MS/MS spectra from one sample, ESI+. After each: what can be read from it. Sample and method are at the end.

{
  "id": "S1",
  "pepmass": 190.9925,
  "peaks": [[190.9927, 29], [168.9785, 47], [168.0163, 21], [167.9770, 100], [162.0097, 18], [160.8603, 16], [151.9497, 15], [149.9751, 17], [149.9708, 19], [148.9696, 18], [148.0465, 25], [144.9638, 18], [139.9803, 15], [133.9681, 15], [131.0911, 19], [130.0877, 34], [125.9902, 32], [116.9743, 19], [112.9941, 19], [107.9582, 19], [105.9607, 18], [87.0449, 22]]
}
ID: No confident formula. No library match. Elutes at 1.6 min.

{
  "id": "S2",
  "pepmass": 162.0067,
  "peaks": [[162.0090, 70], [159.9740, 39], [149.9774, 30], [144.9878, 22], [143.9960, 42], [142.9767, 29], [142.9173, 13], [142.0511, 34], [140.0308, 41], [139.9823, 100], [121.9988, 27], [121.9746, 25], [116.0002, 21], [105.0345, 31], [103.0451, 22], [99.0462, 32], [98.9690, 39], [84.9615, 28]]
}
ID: Neutral losses: H2O to 143.9960, CH2O2 to 116.0002. No confident formula. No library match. Elutes at 1.4 min.

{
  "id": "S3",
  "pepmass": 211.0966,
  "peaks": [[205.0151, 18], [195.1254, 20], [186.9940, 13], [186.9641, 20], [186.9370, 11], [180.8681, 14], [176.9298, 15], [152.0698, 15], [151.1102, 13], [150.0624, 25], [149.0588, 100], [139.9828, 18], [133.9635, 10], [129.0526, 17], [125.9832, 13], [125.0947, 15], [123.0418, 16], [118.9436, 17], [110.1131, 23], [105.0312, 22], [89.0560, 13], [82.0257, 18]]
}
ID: Ion formula probably C11H15O4+. Much of the strong signal is not assigned to this ion. Elutes at 1.5 min.

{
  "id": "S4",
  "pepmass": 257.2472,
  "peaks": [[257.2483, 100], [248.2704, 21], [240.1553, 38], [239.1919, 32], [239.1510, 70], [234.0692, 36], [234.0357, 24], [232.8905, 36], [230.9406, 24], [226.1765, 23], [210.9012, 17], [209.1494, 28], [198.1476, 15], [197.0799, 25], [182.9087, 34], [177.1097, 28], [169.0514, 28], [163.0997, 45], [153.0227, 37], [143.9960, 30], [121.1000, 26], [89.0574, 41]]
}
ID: Ion formula probably C16H33O2+. This scan alone may not settle the call. Much of the strong signal is not assigned to this ion. Elutes at 1.3 min.

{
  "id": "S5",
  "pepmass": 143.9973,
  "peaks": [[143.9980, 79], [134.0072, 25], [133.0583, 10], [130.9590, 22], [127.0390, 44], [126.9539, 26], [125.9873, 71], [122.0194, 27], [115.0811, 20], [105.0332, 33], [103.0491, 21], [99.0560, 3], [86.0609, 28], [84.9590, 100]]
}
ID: Neutral losses: H2O to 125.9873. No confident formula. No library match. Elutes at 1.5 min.

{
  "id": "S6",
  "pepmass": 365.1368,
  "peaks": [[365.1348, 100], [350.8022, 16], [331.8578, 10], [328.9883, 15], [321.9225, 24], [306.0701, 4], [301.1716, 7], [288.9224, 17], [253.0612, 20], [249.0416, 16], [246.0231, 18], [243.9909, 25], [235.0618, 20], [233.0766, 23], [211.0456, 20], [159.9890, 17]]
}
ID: Ion formula probably C20H22NaO5+. Another ion of the same compound would help confirm this. Elutes at 1.6 min.

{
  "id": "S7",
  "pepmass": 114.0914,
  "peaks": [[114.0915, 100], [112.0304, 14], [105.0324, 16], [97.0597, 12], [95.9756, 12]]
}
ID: Ion formula probably C6H12NO+. Elutes at 1.5 min.

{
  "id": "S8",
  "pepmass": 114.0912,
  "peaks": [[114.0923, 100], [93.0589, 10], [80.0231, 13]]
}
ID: Ion formula probably C6H12NO+. This scan alone may not settle the call. Elutes at 1.6 min.

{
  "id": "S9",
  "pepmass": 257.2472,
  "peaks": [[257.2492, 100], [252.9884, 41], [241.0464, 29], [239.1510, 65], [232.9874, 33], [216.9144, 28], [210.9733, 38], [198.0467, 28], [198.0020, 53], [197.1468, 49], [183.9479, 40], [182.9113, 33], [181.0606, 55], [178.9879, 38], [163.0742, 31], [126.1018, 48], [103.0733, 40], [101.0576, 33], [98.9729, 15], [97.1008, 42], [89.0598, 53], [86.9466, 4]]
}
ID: Ion formula probably C16H33O2+. This scan alone may not settle the call. Much of the strong signal is not assigned to this ion. Elutes at 1.6 min.

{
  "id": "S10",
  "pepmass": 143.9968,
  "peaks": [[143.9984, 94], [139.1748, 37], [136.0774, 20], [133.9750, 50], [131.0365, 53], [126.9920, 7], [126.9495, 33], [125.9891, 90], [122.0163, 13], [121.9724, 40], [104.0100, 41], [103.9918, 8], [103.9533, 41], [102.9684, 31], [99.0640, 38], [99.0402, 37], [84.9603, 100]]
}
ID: Reads as inorganic or metal-containing ion. This scan alone may not settle the call. Elutes at 1.3 min.

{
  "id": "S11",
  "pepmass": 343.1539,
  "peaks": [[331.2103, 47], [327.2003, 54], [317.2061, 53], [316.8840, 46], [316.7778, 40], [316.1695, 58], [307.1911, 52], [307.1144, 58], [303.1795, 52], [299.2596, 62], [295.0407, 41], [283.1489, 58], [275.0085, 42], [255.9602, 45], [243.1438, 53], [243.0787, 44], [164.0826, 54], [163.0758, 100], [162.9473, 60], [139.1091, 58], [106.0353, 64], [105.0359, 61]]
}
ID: Ion formula probably C20H23O5+. Much of the strong signal is not assigned to this ion. Elutes at 1.5 min.

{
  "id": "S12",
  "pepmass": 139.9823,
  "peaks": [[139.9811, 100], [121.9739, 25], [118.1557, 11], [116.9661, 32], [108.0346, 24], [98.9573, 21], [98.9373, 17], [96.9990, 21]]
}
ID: Reads as inorganic or metal-containing ion. This scan alone may not settle the call. Elutes at 1.3 min.

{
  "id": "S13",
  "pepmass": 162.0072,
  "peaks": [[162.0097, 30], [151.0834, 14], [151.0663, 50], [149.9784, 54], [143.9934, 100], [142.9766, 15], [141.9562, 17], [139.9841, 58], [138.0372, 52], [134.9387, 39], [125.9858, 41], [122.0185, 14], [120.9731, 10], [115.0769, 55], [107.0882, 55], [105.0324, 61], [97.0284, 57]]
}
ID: Neutral losses: 2 H2O to 125.9858. No confident formula. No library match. Elutes at 1.6 min.

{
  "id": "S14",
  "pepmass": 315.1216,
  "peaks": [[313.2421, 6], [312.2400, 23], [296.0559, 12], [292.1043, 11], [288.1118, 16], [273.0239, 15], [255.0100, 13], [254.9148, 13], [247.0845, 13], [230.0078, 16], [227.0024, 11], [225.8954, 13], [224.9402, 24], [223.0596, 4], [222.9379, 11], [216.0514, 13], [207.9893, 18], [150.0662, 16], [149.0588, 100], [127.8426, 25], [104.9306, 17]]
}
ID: Ion formula probably C18H19O5+. This scan alone may not settle the call. Much of the strong signal is not assigned to this ion. Elutes at 1.6 min.

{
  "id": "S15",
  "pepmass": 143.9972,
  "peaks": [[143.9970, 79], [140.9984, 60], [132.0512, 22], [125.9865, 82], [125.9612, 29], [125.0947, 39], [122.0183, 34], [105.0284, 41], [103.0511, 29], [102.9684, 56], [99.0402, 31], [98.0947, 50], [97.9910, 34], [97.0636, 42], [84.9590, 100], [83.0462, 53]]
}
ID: Neutral losses: H2O to 125.9865, CH2O2 to 97.9910. No confident formula. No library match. Elutes at 1.6 min.

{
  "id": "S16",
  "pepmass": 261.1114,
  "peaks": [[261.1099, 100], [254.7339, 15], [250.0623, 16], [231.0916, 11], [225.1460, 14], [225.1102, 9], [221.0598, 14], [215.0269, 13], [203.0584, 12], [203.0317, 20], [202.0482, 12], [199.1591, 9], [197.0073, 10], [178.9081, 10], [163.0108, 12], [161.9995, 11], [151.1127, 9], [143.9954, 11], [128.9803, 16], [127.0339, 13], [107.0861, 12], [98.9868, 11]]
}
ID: Ion formula probably C13H18NaO4+. Another ion of the same compound would help confirm this. Much of the strong signal is not assigned to this ion. Elutes at 1.7 min.

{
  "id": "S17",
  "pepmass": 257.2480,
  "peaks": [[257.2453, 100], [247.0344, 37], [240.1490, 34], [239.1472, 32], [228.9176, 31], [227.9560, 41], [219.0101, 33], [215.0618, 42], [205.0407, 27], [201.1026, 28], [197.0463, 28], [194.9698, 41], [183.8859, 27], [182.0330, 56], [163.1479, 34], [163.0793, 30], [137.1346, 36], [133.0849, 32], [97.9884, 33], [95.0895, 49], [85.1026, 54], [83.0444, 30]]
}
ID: Ion formula probably C16H33O2+. This scan alone may not settle the call. Much of the strong signal is not assigned to this ion. Elutes at 1.6 min.

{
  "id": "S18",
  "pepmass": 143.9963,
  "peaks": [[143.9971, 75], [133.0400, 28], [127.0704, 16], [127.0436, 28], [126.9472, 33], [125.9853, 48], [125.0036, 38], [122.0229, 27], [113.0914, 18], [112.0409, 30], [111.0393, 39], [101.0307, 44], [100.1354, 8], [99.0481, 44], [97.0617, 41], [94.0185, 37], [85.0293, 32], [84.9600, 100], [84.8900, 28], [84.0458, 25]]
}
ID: Neutral losses: H2O to 125.9853. No confident formula. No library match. Elutes at 1.6 min.

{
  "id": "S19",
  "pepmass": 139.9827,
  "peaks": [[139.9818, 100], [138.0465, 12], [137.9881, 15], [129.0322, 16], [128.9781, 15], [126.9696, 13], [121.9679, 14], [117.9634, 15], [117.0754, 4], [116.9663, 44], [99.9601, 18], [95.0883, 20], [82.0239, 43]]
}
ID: Reads as inorganic or metal-containing ion. This scan alone may not settle the call. Elutes at 1.2 min.

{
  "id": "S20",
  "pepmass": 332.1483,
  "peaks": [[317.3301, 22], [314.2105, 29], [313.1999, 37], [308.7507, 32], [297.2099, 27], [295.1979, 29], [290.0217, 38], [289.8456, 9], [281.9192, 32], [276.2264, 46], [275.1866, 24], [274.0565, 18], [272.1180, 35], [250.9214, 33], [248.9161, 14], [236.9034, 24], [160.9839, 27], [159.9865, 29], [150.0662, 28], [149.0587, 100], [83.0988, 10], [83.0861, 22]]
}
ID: The ion is C18H22NO5+. This scan alone may not settle the call. Much of the strong signal is not assigned to this ion. Elutes at 1.5 min.

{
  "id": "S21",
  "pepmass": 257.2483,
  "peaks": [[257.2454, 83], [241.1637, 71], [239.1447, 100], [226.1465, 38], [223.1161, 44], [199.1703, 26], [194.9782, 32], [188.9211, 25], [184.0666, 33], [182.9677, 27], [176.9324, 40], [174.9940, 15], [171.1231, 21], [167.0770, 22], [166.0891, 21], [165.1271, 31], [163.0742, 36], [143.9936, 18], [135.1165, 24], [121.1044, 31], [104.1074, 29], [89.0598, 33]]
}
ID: Ion formula probably C16H33O2+. Much of the strong signal is not assigned to this ion. Elutes at 1.4 min.

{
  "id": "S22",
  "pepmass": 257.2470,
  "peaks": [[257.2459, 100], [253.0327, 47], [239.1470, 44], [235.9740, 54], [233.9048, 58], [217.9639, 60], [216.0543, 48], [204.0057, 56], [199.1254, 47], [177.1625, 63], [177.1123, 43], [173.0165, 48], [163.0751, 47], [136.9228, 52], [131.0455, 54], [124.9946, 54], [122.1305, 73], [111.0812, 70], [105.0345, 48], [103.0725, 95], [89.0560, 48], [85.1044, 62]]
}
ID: Ion formula probably C16H33O2+. This scan alone may not settle the call. Much of the strong signal is not assigned to this ion. Elutes at 1.3 min.

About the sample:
Species: Homo sapiens
MS platform: maXis (Bruker Daltonics maXis series)
Preparation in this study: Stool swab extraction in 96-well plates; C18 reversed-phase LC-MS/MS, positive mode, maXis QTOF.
Material: human stool
Study: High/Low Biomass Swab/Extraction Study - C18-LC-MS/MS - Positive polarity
Tags: HighBiomass, LowBiomass
